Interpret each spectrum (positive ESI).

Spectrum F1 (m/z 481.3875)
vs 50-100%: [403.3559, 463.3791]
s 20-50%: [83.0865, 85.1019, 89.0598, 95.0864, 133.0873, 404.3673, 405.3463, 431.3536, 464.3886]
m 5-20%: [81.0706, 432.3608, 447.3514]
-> Best ion formula, uncertain: C29H53O5+. This ion alone may not settle the call. Confidence 0.62. Retention 6.0 min.
Peak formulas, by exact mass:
- m/z 81.0706 C6H9+
- m/z 83.0865 C6H11+
- m/z 85.1019 C6H13+
- m/z 95.0864 C7H11+
- m/z 403.3559 C27H47O2+
- m/z 431.3536 C28H47O3+
- m/z 432.3608 C28H48O3+•
- m/z 463.3791 C29H51O4+

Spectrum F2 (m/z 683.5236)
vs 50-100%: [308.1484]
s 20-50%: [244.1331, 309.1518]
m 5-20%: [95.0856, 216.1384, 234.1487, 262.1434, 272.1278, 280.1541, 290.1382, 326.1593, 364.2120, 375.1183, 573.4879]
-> Best ion formula, uncertain: C38H71N2O8+. Confidence 0.58. Retention 6.1 min.
Peak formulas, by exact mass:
- m/z 95.0856 C7H11+
- m/z 216.1384 C14H18NO+
- m/z 234.1487 C14H20NO2+
- m/z 244.1331 C15H18NO2+
- m/z 262.1434 C15H20NO3+
- m/z 272.1278 C16H18NO3+
- m/z 280.1541 C15H22NO4+
- m/z 290.1382 C16H20NO4+
- m/z 308.1484 C16H22NO5+
- m/z 326.1593 C16H24NO6+
- m/z 364.2120 C20H30NO5+
- m/z 573.4879 C37H65O4+

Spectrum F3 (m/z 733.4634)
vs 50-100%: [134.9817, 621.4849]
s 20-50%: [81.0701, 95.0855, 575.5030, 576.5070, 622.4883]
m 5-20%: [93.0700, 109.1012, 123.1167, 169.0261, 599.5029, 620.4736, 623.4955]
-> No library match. No formula scored well. By mass alone: 123.1167 C9H15+, 109.1012 C8H13+, 95.0855 C7H11+, 93.0700 C7H9+, 81.0701 C6H9+. Retention 6.2 min.

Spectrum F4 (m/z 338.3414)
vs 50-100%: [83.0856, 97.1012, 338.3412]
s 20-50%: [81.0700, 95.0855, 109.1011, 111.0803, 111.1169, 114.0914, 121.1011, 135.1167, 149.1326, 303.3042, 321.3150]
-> Ion C22H44NO+, likely [M+H]+ of C22H43NO; structure open. Confidence 0.98. Retention 6.2 min.
Peak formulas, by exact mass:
- m/z 81.0700 C6H9+
- m/z 83.0856 C6H11+
- m/z 95.0855 C7H11+
- m/z 97.1012 C7H13+
- m/z 109.1011 C8H13+
- m/z 111.0803 C7H11O+
- m/z 111.1169 C8H15+
- m/z 114.0914 C6H12NO+
- m/z 121.1011 C9H13+
- m/z 135.1167 C10H15+
- m/z 149.1326 C11H17+
- m/z 303.3042 C22H39+
- m/z 321.3150 C22H41O+
- m/z 338.3412 precursor

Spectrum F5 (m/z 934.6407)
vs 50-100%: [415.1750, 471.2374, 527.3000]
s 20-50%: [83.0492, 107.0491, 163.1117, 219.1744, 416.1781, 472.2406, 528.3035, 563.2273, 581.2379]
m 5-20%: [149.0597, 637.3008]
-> Likely CC(C)(C)c1cc(CCC(=O)OCC(CO)(COC(=O)CCc2cc(C(C)(C)C)c(O)c(C(C)(C)C)c2)COC(=O)CCc2cc(C(C)(C)C)c(O)c(C(C)(C)C)c2)cc(C(C)(C)C)c1O (C56H84O10, [M+NH4]+). Confidence 0.75. Retention 6.0 min.
Structure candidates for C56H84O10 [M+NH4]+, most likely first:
- CC(C)(C)c1cc(CCC(=O)OCC(CO)(COC(=O)CCc2cc(C(C)(C)C)c(O)c(C(C)(C)C)c2)COC(=O)CCc2cc(C(C)(C)C)c(O)c(C(C)(C)C)c2)cc(C(C)(C)C)c1O 75%
- something else 25%
Peak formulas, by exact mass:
- m/z 83.0492 C5H7O+
- m/z 107.0491 C7H7O+ hydroxybenzyl
- m/z 149.0597 C9H9O2+
- m/z 163.1117 C11H15O+
- m/z 219.1744 C15H23O+
- m/z 415.1750 C23H27O7+
- m/z 471.2374 C27H35O7+
- m/z 527.3000 C31H43O7+
- m/z 581.2379 C32H37O10+
- m/z 637.3008 C36H45O10+

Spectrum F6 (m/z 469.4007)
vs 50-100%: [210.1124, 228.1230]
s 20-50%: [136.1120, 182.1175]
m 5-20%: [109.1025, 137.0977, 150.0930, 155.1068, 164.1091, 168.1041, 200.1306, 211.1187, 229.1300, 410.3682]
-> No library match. Ranked ion formulas (unconfirmed): C27H53N2O4+, score 0.16. By mass alone: 155.1068 C9H15O2+, 136.1120 C9H14N+. Retention 6.0 min.

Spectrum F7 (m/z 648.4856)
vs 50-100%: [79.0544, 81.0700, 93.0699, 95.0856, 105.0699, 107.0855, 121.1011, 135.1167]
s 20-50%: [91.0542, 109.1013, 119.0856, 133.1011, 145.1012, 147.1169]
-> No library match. Ranked ion formulas (unconfirmed): C38H66NO7+, score 0.26; C35H70NO7S+, score 0.11. By mass alone: 147.1169 C11H15+, 145.1012 C11H13+, 135.1167 C10H15+, 133.1011 C10H13+, 121.1011 C9H13+, 119.0856 C9H11+, 109.1013 C8H13+, 107.0855 C8H11+, 105.0699 C8H9+, 95.0856 C7H11+, 93.0699 C7H9+, 91.0542 C7H7+, 81.0700 C6H9+, 79.0544 C6H7+. Retention 6.1 min.

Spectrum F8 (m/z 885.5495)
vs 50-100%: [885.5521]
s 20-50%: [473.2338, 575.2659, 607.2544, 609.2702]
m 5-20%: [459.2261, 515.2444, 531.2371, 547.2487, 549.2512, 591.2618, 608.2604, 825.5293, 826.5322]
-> Best ion formula, uncertain: C55H73N4O6+. This scan alone may not settle the call. Confidence 0.51. Retention 6.1 min.
Structure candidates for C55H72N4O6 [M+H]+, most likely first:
- Pheophytin-b, C=Cc1c(C)c2cc3nc(c4c5[nH]c(cc6nc(cc1[nH]2)C(C=O)=C6CC)c(C)c5C(=O)C4C(=O)OC)C(CCC(=O)OCC=C(C)CCCC(C)CCCC(C)CCCC(C)C)C3C 9%
- C=CC1=C(C)c2cc3[nH]c(c4c5nc(cc6[nH]c(cc1n2)c(C=O)c6CC)C(C)=C5C(=O)C4C(=O)OC)C(CCC(=O)OCC=C(C)CCCC(C)CCCC(C)CCCC(C)C)C3C 4%
- something else 87%
Peak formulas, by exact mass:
- m/z 531.2371 C33H31N4O3+
- m/z 547.2487 C36H35O5+
- m/z 549.2512 C33H33N4O4+
- m/z 575.2659 C35H35N4O4+
- m/z 591.2618 C35H35N4O5+
- m/z 607.2544 C35H35N4O6+
- m/z 608.2604 C35H36N4O6+•
- m/z 609.2702 C35H37N4O6+
- m/z 825.5293 C53H69N4O4+
- m/z 826.5322 C54H70N2O5+•
- m/z 885.5521 precursor

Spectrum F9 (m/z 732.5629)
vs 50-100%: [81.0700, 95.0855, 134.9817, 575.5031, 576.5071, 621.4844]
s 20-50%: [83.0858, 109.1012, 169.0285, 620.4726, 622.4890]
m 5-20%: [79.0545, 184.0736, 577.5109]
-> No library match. No formula scored well. By mass alone: 109.1012 C8H13+, 95.0855 C7H11+, 83.0858 C6H11+, 81.0700 C6H9+, 79.0545 C6H7+. Retention 6.0 min.

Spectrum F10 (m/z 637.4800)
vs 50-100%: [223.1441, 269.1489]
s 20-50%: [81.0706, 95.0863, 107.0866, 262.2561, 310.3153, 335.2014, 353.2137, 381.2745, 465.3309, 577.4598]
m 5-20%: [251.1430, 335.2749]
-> Best ion formula, uncertain: C39H66NaO5+. This ion alone may not settle the call. Retention 6.1 min.

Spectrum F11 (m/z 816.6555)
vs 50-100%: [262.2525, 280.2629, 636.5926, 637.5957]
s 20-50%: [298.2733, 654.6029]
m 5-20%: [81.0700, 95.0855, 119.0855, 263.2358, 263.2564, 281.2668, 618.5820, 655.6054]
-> Ion C46H90NO10+, likely [M+H]+ of C46H89NO10; structure open. Confidence 0.85. Retention 6.0 min.
Peak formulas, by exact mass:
- m/z 81.0700 C6H9+
- m/z 95.0855 C7H11+
- m/z 119.0855 C9H11+
- m/z 262.2525 C18H32N+
- m/z 263.2358 C18H31O+
- m/z 280.2629 C18H34NO+
- m/z 298.2733 C18H36NO2+
- m/z 618.5820 C40H76NO3+
- m/z 636.5926 C40H78NO4+
- m/z 654.6029 C40H80NO5+
- m/z 655.6054 C44H79O3+

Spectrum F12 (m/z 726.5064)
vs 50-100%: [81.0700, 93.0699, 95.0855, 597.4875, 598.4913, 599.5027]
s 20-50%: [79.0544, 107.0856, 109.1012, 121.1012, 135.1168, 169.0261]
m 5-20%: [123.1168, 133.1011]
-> [M+NH4]+ of C40H69O8P; a weak lead is CCC=CCC=CCC=CCCCCCCCC(=O)OC(COC(=O)CCCCCCCC=CCC=CCCCCC)COP(=O)(O)OC or something close to it. Class: Glycerophospholipids. Confidence 0.65. Retention 6.2 min.
Structure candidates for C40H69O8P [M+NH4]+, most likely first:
- CCC=CCC=CCC=CCCCCCCCC(=O)OC(COC(=O)CCCCCCCC=CCC=CCCCCC)COP(=O)(O)OC 65%
- CCC=CCC=CCC=CCCCCCCCCCC(=O)OC(COC(=O)CCCCCCCC=CCC=CCCC)COP(=O)(O)OC 4%
- something else 31%
Peak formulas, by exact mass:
- m/z 79.0544 C6H7+
- m/z 81.0700 C6H9+
- m/z 93.0699 C7H9+
- m/z 95.0855 C7H11+
- m/z 107.0856 C8H11+
- m/z 109.1012 C8H13+
- m/z 121.1012 C9H13+
- m/z 123.1168 C9H15+
- m/z 133.1011 C10H13+
- m/z 135.1168 C10H15+
- m/z 169.0261 C4H10O5P+
- m/z 599.5027 C39H67O4+

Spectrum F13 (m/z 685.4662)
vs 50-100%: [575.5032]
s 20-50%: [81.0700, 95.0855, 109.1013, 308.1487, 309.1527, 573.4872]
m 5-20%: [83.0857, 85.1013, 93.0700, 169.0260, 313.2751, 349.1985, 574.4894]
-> Best ion formula, uncertain: C39H66NaO8+. This ion alone may not settle the call. Confidence 0.71. Retention 6.1 min.
Peak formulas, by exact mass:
- m/z 81.0700 C6H9+
- m/z 83.0857 C6H11+
- m/z 85.1013 C6H13+
- m/z 93.0700 C7H9+
- m/z 95.0855 C7H11+
- m/z 109.1013 C8H13+
- m/z 169.0260 C9H6NaO2+
- m/z 309.1527 C13H25O8+
- m/z 313.2751 C19H37O3+
- m/z 349.1985 C18H30NaO5+

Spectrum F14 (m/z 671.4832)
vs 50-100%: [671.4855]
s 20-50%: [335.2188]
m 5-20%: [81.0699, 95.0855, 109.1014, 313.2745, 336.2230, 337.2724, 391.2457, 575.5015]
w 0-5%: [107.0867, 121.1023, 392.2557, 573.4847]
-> Best ion formula, uncertain: C39H68NaO7+. Retention 6.1 min.
Peak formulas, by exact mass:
- m/z 81.0699 C6H9+
- m/z 95.0855 C7H11+
- m/z 109.1014 C8H13+
- m/z 313.2745 C19H37O3+
- m/z 335.2188 C18H32NaO4+
- m/z 391.2457 C21H36NaO5+
- m/z 392.2557 C23H36O5+•
- m/z 671.4855 precursor

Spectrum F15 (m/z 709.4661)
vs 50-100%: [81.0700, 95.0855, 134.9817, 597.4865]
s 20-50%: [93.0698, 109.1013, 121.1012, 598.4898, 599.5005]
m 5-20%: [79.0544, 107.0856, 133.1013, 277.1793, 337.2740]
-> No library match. No formula scored well. By mass alone: 133.1013 C10H13+, 121.1012 C9H13+, 109.1013 C8H13+, 107.0856 C8H11+, 95.0855 C7H11+, 93.0698 C7H9+, 81.0700 C6H9+, 79.0544 C6H7+. Retention 6.1 min.

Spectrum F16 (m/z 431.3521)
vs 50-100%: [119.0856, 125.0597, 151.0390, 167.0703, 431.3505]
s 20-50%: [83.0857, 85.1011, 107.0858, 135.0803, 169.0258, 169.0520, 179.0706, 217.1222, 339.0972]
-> Ion C28H47O3+, likely [M+H]+ of C28H46O3; structure open. Confidence 0.77. Retention 6.2 min.
Peak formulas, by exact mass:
- m/z 83.0857 C6H11+
- m/z 85.1011 C6H13+
- m/z 107.0858 C8H11+
- m/z 119.0856 C9H11+
- m/z 125.0597 C7H9O2+
- m/z 135.0803 C9H11O+
- m/z 151.0390 C8H7O3+
- m/z 167.0703 C9H11O3+
- m/z 179.0706 C10H11O3+
- m/z 217.1222 C14H17O2+
- m/z 431.3505 precursor

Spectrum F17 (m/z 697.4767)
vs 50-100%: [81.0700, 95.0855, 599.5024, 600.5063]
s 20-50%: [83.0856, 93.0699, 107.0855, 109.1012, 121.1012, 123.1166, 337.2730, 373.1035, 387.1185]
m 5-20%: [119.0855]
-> Tentatively the lipid PA 36:4 (C39H69O8P, [M+H]+). Confidence 0.57. Retention 6.1 min.
Peak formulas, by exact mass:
- m/z 81.0700 C6H9+
- m/z 83.0856 C6H11+
- m/z 93.0699 C7H9+
- m/z 95.0855 C7H11+
- m/z 107.0855 C8H11+
- m/z 109.1012 C8H13+
- m/z 119.0855 C9H11+
- m/z 121.1012 C9H13+
- m/z 123.1166 C9H15+
- m/z 337.2730 C21H37O3+
- m/z 373.1035 C16H22O8P+
- m/z 387.1185 C17H24O8P+
- m/z 599.5024 C39H67O4+

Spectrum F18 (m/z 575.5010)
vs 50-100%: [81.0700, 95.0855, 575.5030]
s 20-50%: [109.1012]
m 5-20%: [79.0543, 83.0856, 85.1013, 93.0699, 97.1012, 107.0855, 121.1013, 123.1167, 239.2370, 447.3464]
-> Best ion formula, uncertain: C37H67O4+. The call may need more than this one scan. Confidence 0.55. Retention 6.1 min.
Peak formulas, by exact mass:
- m/z 79.0543 C6H7+
- m/z 81.0700 C6H9+
- m/z 83.0856 C6H11+
- m/z 85.1013 C6H13+
- m/z 93.0699 C7H9+
- m/z 95.0855 C7H11+
- m/z 97.1012 C7H13+
- m/z 107.0855 C8H11+
- m/z 109.1012 C8H13+
- m/z 121.1013 C9H13+
- m/z 123.1167 C9H15+
- m/z 239.2370 C16H31O+
- m/z 447.3464 C28H47O4+
- m/z 575.5030 precursor

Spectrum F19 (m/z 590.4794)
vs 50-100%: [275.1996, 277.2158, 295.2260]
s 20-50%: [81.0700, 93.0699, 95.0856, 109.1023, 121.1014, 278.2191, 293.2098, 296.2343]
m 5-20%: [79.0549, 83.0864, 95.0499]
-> Ion C36H64NO5+, likely [M+NH4]+ of C36H60O5; structure open. This scan alone may not settle the call. Confidence 0.84. Retention 6.2 min.
Peak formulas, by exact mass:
- m/z 79.0549 C6H7+
- m/z 81.0700 C6H9+
- m/z 83.0864 C6H11+
- m/z 93.0699 C7H9+
- m/z 95.0499 C6H7O+
- m/z 95.0856 C7H11+
- m/z 121.1014 C9H13+
- m/z 275.1996 C18H27O2+
- m/z 277.2158 C18H29O2+
- m/z 293.2098 C18H29O3+
- m/z 295.2260 C18H31O3+

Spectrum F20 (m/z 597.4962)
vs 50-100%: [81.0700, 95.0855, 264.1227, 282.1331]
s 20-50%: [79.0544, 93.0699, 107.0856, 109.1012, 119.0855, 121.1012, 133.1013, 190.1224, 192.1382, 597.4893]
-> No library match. No formula scored well. By mass alone: 133.1013 C10H13+, 121.1012 C9H13+, 119.0855 C9H11+, 109.1012 C8H13+, 107.0856 C8H11+, 95.0855 C7H11+, 93.0699 C7H9+, 81.0700 C6H9+, 79.0544 C6H7+. Retention 6.2 min.

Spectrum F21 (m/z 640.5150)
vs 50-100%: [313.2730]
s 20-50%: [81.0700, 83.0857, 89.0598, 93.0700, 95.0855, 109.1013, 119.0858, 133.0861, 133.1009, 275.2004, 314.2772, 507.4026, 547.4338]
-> Ion C37H70NO7+, likely [M+NH4]+ of C37H66O7; structure open. This scan alone may not settle the call. Confidence 0.78. Retention 6.2 min.
Peak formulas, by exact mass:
- m/z 81.0700 C6H9+
- m/z 83.0857 C6H11+
- m/z 93.0700 C7H9+
- m/z 95.0855 C7H11+
- m/z 109.1013 C8H13+
- m/z 119.0858 C9H11+
- m/z 133.1009 C10H13+
- m/z 275.2004 C18H27O2+
- m/z 313.2730 C19H37O3+
- m/z 507.4026 C31H55O5+
- m/z 547.4338 C34H59O5+

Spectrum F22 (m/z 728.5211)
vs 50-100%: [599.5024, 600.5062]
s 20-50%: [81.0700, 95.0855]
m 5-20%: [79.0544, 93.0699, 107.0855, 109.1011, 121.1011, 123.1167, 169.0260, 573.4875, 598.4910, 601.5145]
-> [M+NH4]+ of C40H71O8P; probably CCCCCC=CCC=CCCCCCCCC(=O)OCC(COP(=O)(O)OC)OC(=O)CCCCCCCC=CCC=CCCCCC or a near isomer. Confidence 0.72. Retention 6.2 min.
Structure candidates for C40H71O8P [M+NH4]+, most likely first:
- CCCCCC=CCC=CCCCCCCCC(=O)OCC(COP(=O)(O)OC)OC(=O)CCCCCCCC=CCC=CCCCCC 72%
- CCC=CCC=CCC=CCCCCCCCCCC(=O)OC(COC(=O)CCCCCCCC=CCCCCCC)COP(=O)(O)OC 3%
- something else 25%
Peak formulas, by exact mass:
- m/z 79.0544 C6H7+
- m/z 81.0700 C6H9+
- m/z 93.0699 C7H9+
- m/z 95.0855 C7H11+
- m/z 107.0855 C8H11+
- m/z 109.1011 C8H13+
- m/z 121.1011 C9H13+
- m/z 123.1167 C9H15+
- m/z 169.0260 C4H10O5P+
- m/z 573.4875 C37H65O4+
- m/z 599.5024 C39H67O4+

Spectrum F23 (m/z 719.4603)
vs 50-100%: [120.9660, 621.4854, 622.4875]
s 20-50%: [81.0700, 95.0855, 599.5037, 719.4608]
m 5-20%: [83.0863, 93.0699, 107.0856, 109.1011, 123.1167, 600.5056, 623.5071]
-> Best ion formula, uncertain: C39H69NaO8P+. Confidence 0.55. Retention 6.2 min.
Peak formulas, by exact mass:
- m/z 81.0700 C6H9+
- m/z 83.0863 C6H11+
- m/z 93.0699 C7H9+
- m/z 95.0855 C7H11+
- m/z 107.0856 C8H11+
- m/z 109.1011 C8H13+
- m/z 123.1167 C9H15+
- m/z 599.5037 C37H68NaO4+
- m/z 621.4854 C39H66NaO4+
- m/z 719.4608 precursor

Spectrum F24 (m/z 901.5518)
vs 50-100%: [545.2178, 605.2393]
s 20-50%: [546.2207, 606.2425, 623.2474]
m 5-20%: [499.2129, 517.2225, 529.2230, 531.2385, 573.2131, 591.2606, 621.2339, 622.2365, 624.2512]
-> Ion C55H73N4O7+, likely [M+H]+ of C55H72N4O7; structure open. This scan alone may not settle the call. Confidence 0.74. Retention 6.0 min.
Structure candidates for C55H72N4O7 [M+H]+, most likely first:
- C=Cc1c(C)c2cc3nc(c4c5[nH]c(cc6nc(cc1[nH]2)C(C=O)=C6CC)c(C)c5C(=O)C4(O)C(=O)OC)C(CCC(=O)OCC=C(C)CCCC(C)CCCC(C)CCCC(C)C)C3C 18%
- something else 82%
Peak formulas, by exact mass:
- m/z 545.2178 C33H29N4O4+
- m/z 573.2131 C34H29N4O5+
- m/z 591.2606 C35H35N4O5+
- m/z 605.2393 C35H33N4O6+
- m/z 621.2339 C35H33N4O7+
- m/z 623.2474 C35H35N4O7+

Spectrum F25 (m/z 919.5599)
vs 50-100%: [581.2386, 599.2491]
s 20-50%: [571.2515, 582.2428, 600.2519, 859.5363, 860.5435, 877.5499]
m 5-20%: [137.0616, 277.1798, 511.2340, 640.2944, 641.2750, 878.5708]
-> Ion C55H75N4O8+, likely [M+H]+ of C55H74N4O8; structure open. This scan alone may not settle the call. Confidence 0.70. Retention 6.1 min.
Peak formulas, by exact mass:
- m/z 277.1798 C17H25O3+
- m/z 581.2386 C33H33N4O6+
- m/z 599.2491 C33H35N4O7+
- m/z 641.2750 C36H39N3O8+•
- m/z 859.5363 C53H71N4O6+
- m/z 877.5499 C53H73N4O7+

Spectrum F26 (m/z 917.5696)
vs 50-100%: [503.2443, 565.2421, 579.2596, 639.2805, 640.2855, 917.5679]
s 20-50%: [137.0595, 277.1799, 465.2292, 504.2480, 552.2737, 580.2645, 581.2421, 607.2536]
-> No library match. No formula scored well. Retention 6.2 min.

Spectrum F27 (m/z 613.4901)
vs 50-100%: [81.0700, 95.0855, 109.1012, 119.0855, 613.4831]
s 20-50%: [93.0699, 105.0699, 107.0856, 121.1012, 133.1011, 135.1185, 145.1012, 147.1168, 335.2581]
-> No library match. No formula scored well. By mass alone: 147.1168 C11H15+, 145.1012 C11H13+, 133.1011 C10H13+, 121.1012 C9H13+, 119.0855 C9H11+, 109.1012 C8H13+, 107.0856 C8H11+, 105.0699 C8H9+, 95.0855 C7H11+, 93.0699 C7H9+, 81.0700 C6H9+. Retention 6.0 min.

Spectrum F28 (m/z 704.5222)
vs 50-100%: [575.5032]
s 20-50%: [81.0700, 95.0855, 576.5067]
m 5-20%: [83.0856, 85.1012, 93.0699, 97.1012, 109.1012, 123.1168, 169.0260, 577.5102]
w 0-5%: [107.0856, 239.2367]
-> Ion C38H75NO8P+, likely [M+NH4]+ of C38H71O8P; structure open. Class: Glycerophospholipids. Confidence 0.97. Retention 6.0 min.
Structure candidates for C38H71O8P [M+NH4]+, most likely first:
- CCCCCC=CCC=CCCCCCCCC(=O)OC(COC(=O)CCCCCCCCCCCCCCC)COP(=O)(O)OC 30%
- CCCCCC=CCC=CCCCCCCCC(=O)OCC(COP(=O)(O)OC)OC(=O)CCCCCCCCCCCCCCC (in silico) 4%
- something else 66%
Peak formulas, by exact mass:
- m/z 81.0700 C6H9+
- m/z 83.0856 C6H11+
- m/z 85.1012 C6H13+
- m/z 93.0699 C7H9+
- m/z 95.0855 C7H11+
- m/z 97.1012 C7H13+
- m/z 107.0856 C8H11+
- m/z 109.1012 C8H13+
- m/z 123.1168 C9H15+
- m/z 169.0260 C4H10O5P+
- m/z 239.2367 C16H31O+
- m/z 575.5032 C37H67O4+

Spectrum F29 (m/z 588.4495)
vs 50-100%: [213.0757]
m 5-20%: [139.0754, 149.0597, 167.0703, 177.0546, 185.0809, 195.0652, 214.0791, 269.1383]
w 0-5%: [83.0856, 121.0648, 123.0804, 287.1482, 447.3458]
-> Best ion formula, uncertain: C32H62NO8+. This scan alone may not settle the call. Confidence 0.71. Retention 6.1 min.
Structure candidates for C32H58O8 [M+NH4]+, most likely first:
- tris(2-ethylhexyl) 2-acetyloxypropane-1,2,3-tricarboxylate, CCCCC(CC)COC(=O)CC(CC(=O)OCC(CC)CCCC)(OC(C)=O)C(=O)OCC(CC)CCCC 17%
- something else 83%
Peak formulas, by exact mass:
- m/z 121.0648 C8H9O+
- m/z 139.0754 C8H11O2+
- m/z 149.0597 C9H9O2+
- m/z 167.0703 C9H11O3+
- m/z 177.0546 C10H9O3+
- m/z 185.0809 C9H13O4+
- m/z 195.0652 C10H11O4+
- m/z 213.0757 C10H13O5+
- m/z 269.1383 C14H21O5+
- m/z 287.1482 C14H23O6+

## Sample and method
Source: Zea mays
Acquired on: Q-Exactive
Preparation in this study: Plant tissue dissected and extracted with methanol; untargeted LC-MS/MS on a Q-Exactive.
Extract: methanol
Material: corn plant tissue
Treatment: untreated control
Project: Corn-Bacillus Interaction V
